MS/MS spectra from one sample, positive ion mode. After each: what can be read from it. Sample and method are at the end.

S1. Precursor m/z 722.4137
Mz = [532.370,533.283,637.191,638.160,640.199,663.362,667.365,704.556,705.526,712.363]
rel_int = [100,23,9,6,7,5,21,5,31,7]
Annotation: Best ion formula, uncertain: C42H57N3NaO6+. A better scan would help confirm this. It comes off at 648 s.

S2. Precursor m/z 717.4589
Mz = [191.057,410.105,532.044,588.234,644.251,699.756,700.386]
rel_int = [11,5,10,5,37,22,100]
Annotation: Best ion formula, uncertain: C42H61N4O6+. A better scan would help confirm this. Some main peaks are unassigned, so the spectrum may be mixed. It comes off at 637 s.

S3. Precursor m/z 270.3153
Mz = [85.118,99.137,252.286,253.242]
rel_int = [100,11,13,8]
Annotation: The ion is C18H40N+. It comes off at 649 s.

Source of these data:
Organism: Homo sapiens
Instrument: LTQ Orbitrap Velos
Treatment: mock infection
Method: positive ion mode lipidomics, LC-MS/MS
Strain: Huh7 cell line
Material: cultured cells (lipid extract)
Time: 48 h post infection
Project: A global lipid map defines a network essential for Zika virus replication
